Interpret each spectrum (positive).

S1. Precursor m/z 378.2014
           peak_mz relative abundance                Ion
          110.0714               0.02
          116.0707               0.84        C5H10NO2+
          117.0740               0.03
          122.0714               0.01
          129.1022               0.03
          136.0758               0.68         C8H10NO+
          137.0791               0.03
          191.1292               0.02
          219.1242               0.04
          235.1443               1.00      C13H19N2O2+
          236.1478               0.09
          247.1191               0.05
          250.0822               0.01
          263.1392               0.15      C14H19N2O3+
          279.1341               0.09 C14H19N2O4+ loss of C5H9NO
          281.1610               0.06
          342.1565               0.02
          360.2035               0.02
Assignment: [M+H]+ of C19H27N3O5; a weak lead is Tyr-Val-Pro, CC(C)C(NC(=O)C(N)Cc1ccc(O)cc1)C(=O)N1CCCC1C(=O)O or something close to it. Class: Carboxylic acids and derivatives. Observed at 89 s.
Possible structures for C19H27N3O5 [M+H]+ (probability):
- Tyr-Val-Pro, CC(C)C(NC(=O)C(N)Cc1ccc(O)cc1)C(=O)N1CCCC1C(=O)O: 0.70
- Val-Tyr-Pro, CC(C)C(N)C(=O)NC(Cc1ccc(O)cc1)C(=O)N1CCCC1C(=O)O: 0.12
- none of these: 0.18

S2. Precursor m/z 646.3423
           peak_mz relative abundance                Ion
          116.0708               0.38        C5H10NO2+
          127.0867               0.22        C6H11N2O+
          129.1023               0.57
          155.0818               0.22       C7H11N2O2+
          171.1129               0.21       C8H15N2O2+
          199.1080               0.46       C9H15N2O3+
          238.1188               0.25      C11H16N3O3+
          256.1294               0.62      C11H18N3O4+
          260.1244               0.26      C10H18N3O5+
          325.1506               0.27
          339.1669               0.23      C15H23N4O5+
          343.1617               0.27      C14H23N4O6+
          357.1776               0.30      C15H25N4O6+
          375.1877               0.75
          396.1889               0.21      C17H26N5O6+
          414.1991               0.36      C17H28N5O7+
          432.2094               1.00      C17H30N5O8+
          646.3411               0.52 C27H48N7O11+ (precursor)
Assignment: Ion C27H48N7O11+, likely [M+H]+ of C27H47N7O11; structure open. Observed at 98 s.

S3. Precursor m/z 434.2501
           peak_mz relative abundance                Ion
          110.0714               0.02
          116.0707               0.02
          129.1023               0.11
          130.0499               0.02
          189.0759               0.07         C8H13O5+
          197.1285               0.02
          201.1236               0.02
          207.1131               0.02
          219.1340               0.02
          225.1236               1.00      C11H17N2O3+
          226.1275               0.06
          243.1340               0.02
          299.1604               0.23      C14H23N2O5+
          324.1920               0.05      C16H26N3O4+
          335.1814               0.06 C14H27N2O7+ loss of C5H9NO
          342.2027               0.14 C16H28N3O5+ loss of C3H8O3
          416.2397               0.05 C19H34N3O7+ loss of H2O
          434.2501               0.23 C19H36N3O8+ (precursor)
Assignment: Tentative composition C19H36N3O8+. Observed at 101 s.

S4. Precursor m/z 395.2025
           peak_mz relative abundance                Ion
          116.0707               0.26        C5H10NO2+
          120.0809               0.30
          128.1071               0.52         C7H14NO+
          129.1023               0.17
          132.1020               0.29        C6H14NO2+
          166.0864               0.09        C9H12NO2+
          187.1442               0.17       C9H19N2O2+
          211.1442               0.36      C11H19N2O2+
          215.1393               0.15      C10H19N2O3+
          219.1494               0.27       C13H19N2O+
          220.1528               0.09
          229.1549               0.18      C11H21N2O3+
          233.1498               0.82      C10H21N2O4+
          239.1392               0.10
          257.1497               0.67      C12H21N2O4+
          275.1603               1.00      C12H23N2O5+
          310.1848               0.11
          311.1603               0.38 C15H23N2O5+ loss of CH8O4
Assignment: Tentative composition C16H31N2O9+. Observed at 89 s.

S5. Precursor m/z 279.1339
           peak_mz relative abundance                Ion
          110.0714               0.09
          112.0872               0.04
          116.0707               0.07        C5H10NO2+
          120.0809               0.10
          129.1023               0.19
          130.0866               0.05        C6H12NO2+
          132.1022               0.04        C6H14NO2+
          136.0759               0.06         C8H10NO+
          147.1127               0.04       C6H15N2O2+
          149.0235               0.10          C8H5O3+
          158.0925               0.03
          166.0865               0.07        C9H12NO2+
          175.1191               0.15
          182.0813               0.09 C9H12NO3+ loss of C5H7NO
          223.1299               0.05
          233.1288               0.09 C13H17N2O2+ loss of CH2O2
          261.1237               0.03 C14H17N2O3+ loss of H2O
          279.1342               1.00 C14H19N2O4+ (precursor)
Assignment: Ion C14H19N2O4+, likely [M+H]+ of C14H18N2O4; structure open. Class: Carboxylic acids and derivatives. Observed at 92 s.

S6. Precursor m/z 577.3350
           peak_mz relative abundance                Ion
          101.1074               0.08         C5H13N2+
          116.0707               0.10        C5H10NO2+
          129.1024               0.18
          182.1291               0.11        C9H16N3O+
          183.1494               0.31       C10H19N2O+
          197.1286               0.08      C10H17N2O2+
          200.1395               0.07       C9H18N3O2+
          263.1400               0.06      C14H19N2O3+
          264.1710               0.06      C14H22N3O2+
          271.2130               0.09      C13H27N4O2+
          279.1342               1.00      C14H19N2O4+
          280.1377               0.09
          281.1974               0.39      C14H25N4O2+
          282.1813               0.11      C14H24N3O3+
          299.2080               0.83      C14H27N4O3+
          300.2118               0.06
          378.2026               0.14      C19H28N3O5+
          577.3355               0.37 C28H45N6O7+ (precursor)
Assignment: Tentative composition C28H45N6O7+. Observed at 89 s.

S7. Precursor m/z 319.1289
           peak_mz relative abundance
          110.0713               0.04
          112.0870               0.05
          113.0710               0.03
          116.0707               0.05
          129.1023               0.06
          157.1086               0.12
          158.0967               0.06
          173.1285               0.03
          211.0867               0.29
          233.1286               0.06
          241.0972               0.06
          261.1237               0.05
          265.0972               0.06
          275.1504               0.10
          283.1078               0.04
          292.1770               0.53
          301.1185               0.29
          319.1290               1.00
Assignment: Precursor loses H2O to 301.1185, 3 H2O to 265.0972, C3H2O3 to 233.1286. Fragments with one fitting formula: 158.0967 C11H12N+, 157.1086 C6H13N4O+, 116.0707 C5H10NO2+, 113.0710 C5H9N2O+, 112.0870 C5H10N3+, 110.0713 C5H8N3+. Observed at 90 s.

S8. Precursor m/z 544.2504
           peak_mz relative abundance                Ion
          116.0707               0.16        C5H10NO2+
          129.1023               0.15
          136.0758               0.06         C8H10NO+
          173.1286               0.61       C8H17N2O2+
          182.0813               0.16        C9H12NO3+
          197.1285               0.20      C10H17N2O2+
          199.1077               0.06       C9H15N2O3+
          201.1234               0.40       C9H17N2O3+
          215.1392               1.00      C10H19N2O3+
          216.1431               0.06
          225.1235               0.19      C11H17N2O3+
          229.1549               0.17      C11H21N2O3+
          243.1341               0.42      C11H19N2O4+
          251.1390               0.07      C13H19N2O3+
          255.1342               0.08      C12H19N2O4+
          279.1340               0.06      C14H19N2O4+
          281.1498               0.22      C14H21N2O4+
          299.1602               0.22      C14H23N2O5+
Assignment: Tentative composition C24H38N3O11+. Observed at 107 s.

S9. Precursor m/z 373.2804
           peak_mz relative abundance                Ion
          101.1075               0.04         C5H13N2+
          110.0713               0.04
          116.0707               0.05        C5H10NO2+
          129.1023               1.00
          130.0864               0.07        C6H12NO2+
          130.1057               0.04
          147.1129               0.16       C6H15N2O2+
          197.1649               0.10       C11H21N2O+
          199.1806               0.17       C11H23N2O+
          225.1236               0.16
          227.1757               0.05      C12H23N2O2+
          242.1864               0.12      C12H24N3O2+
          245.1861               0.06      C12H25N2O3+
          260.1970               0.10      C12H26N3O3+
          261.1447               0.06
          355.1863               0.06
          356.2179               0.04
          373.2813               0.26 C18H37N4O4+ (precursor)
Assignment: [M+H]+ of C18H36N4O4; a weak lead is Leu-Lys-Leu, CC(C)CC(N)C(=O)NC(CCCCN)C(=O)NC(CC(C)C)C(=O)O or something close to it. Observed at 107 s.

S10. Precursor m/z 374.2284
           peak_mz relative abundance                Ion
          129.1023               0.09
          130.0500               0.03
          130.0864               0.02
          147.1129               0.05       C6H15N2O2+
          148.0605               0.15        C5H10NO4+
          156.1134               0.02
          174.0875               0.02
          199.1806               1.00       C11H23N2O+
          200.1282               0.03
          200.1840               0.05
          227.1756               0.27      C12H23N2O2+
          261.1447               0.20      C11H21N2O5+
          262.1035               0.09       C9H16N3O6+
          287.1716               0.10
          295.1767               0.05
          313.1871               0.05
          357.1772               0.04
          374.2279               0.04 C17H32N3O6+ (precursor)
Assignment: [M+H]+ of C17H31N3O6; a weak lead is Leu-Ile-Glu, CCC(C)C(NC(=O)C(N)CC(C)C)C(=O)NC(CCC(=O)O)C(=O)O or something close to it. Observed at 101 s.
Possible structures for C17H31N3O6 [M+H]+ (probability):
- Leu-Leu-Glu, CC(C)CC(N)C(=O)NC(CC(C)C)C(=O)NC(CCC(=O)O)C(=O)O: 0.15
- Ile-Ile-Glu, CCC(C)C(N)C(=O)NC(C(=O)NC(CCC(=O)O)C(=O)O)C(C)CC: 0.06
- Ile-Leu-Glu, CCC(C)C(N)C(=O)NC(CC(C)C)C(=O)NC(CCC(=O)O)C(=O)O: 0.04
- Leu-Ile-Glu, CCC(C)C(NC(=O)C(N)CC(C)C)C(=O)NC(CCC(=O)O)C(=O)O: 0.03
- none of these: 0.72

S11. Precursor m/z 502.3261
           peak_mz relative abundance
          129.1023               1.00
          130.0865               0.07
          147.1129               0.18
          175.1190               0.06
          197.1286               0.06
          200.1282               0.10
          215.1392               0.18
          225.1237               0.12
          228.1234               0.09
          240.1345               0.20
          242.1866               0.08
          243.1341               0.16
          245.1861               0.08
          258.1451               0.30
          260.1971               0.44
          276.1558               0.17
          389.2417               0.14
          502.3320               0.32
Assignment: Fragments with one fitting formula: 147.1129 C6H15N2O2+, 130.0865 C6H12NO2+. Candidate ion formulas, none certain: C28H44N3O5+ 0.16. Observed at 93 s.

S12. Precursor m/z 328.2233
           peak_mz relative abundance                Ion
          116.0706               1.00        C5H10NO2+
          117.0739               0.03
          183.1494               0.02
          184.1528               0.03
          185.1649               0.99       C10H21N2O+
          186.1682               0.06
          212.1477               0.01
          213.1598               0.35      C11H21N2O2+
          214.1633               0.02
          215.1391               0.05      C10H19N2O3+
Assignment: [M+H]+ of C16H29N3O4; a weak lead is Ile-Val-Pro, CCC(C)C(N)C(=O)NC(C(=O)N1CCCC1C(=O)O)C(C)C or something close to it. Class: Carboxylic acids and derivatives. Observed at 98 s.
Possible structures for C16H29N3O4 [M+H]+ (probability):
- Val-Leu-Pro, CC(C)CC(NC(=O)C(N)C(C)C)C(=O)N1CCCC1C(=O)O: 0.29
- Val-Ile-Pro, CCC(C)C(NC(=O)C(N)C(C)C)C(=O)N1CCCC1C(=O)O: 0.14
- Ile-Val-Pro, CCC(C)C(N)C(=O)NC(C(=O)N1CCCC1C(=O)O)C(C)C: 0.06
- Leu-Val-Pro, CC(C)CC(N)C(=O)NC(C(=O)N1CCCC1C(=O)O)C(C)C: 0.05
- none of these: 0.46

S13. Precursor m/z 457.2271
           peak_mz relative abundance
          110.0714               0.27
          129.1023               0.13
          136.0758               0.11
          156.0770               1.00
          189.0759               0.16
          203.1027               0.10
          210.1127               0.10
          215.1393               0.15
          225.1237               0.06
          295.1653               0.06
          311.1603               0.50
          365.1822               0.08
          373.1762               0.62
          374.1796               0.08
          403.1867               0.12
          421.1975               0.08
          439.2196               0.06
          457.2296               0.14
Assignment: Fragments with one fitting formula: 156.0770 C6H10N3O2+, 136.0758 C8H10NO+, 110.0714 C5H8N3+. Possible markers: 110.0714 (histidine immonium). Observed at 99 s.

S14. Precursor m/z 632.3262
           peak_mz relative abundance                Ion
          129.1023               0.09
          171.1493               0.47        C9H19N2O+
          173.0558               0.11        C6H9N2O4+
          190.0823               0.12       C6H12N3O4+
          199.1442               0.80      C10H19N2O2+
          200.1476               0.12
          213.1599               0.09      C11H21N2O2+
          283.1039               0.23      C11H15N4O5+
          301.1145               1.00      C11H17N4O6+
          337.1511               0.09      C15H21N4O5+
          355.1615               0.14
          372.1882               0.29
          382.1725               0.08
          383.1563               0.21
          400.1830               0.67
          401.1866               0.08
          468.2460               0.14
          485.2723               0.17
Assignment: Ion C26H46N7O11+, likely [M+H]+ of C26H45N7O11; structure open. Observed at 98 s.

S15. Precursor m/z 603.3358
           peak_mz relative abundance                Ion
          116.0707               0.12        C5H10NO2+
          129.1023               0.85
          171.1493               0.30        C9H19N2O+
          183.1494               0.10       C10H19N2O+
          199.1077               0.10       C9H15N2O3+
          199.1442               0.49      C10H19N2O2+
          217.0821               0.14       C8H13N2O5+
          228.1708               0.15      C11H22N3O2+
          245.0770               0.45       C9H13N2O6+
          325.1873               0.11      C15H25N4O4+
          343.1978               0.50
          344.1454               0.13      C14H22N3O7+
          376.1725               0.20      C15H26N3O8+
          378.1148               0.09     C13H20N3O10+
          472.2408               0.13      C20H34N5O8+
          475.2402               0.16      C20H35N4O9+
          490.2508               0.12      C20H36N5O9+
          603.3359               1.00 C26H47N6O10+ (precursor)
Assignment: Ion C26H47N6O10+, likely [M+H]+ of C26H46N6O10; structure open. Observed at 97 s.

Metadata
Organism: Mitsuaria sp. BK037
Instrument: Q Exactive
Preparation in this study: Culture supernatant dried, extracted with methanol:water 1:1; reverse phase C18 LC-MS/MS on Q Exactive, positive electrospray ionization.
Strain: Mitsuaria sp. BK037
Medium: R2A
Material: culture supernatant
Method: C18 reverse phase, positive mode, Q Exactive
Extract: methanol-water (1:1)
Data set: Populus trees 153 microbial isolates
MassIVE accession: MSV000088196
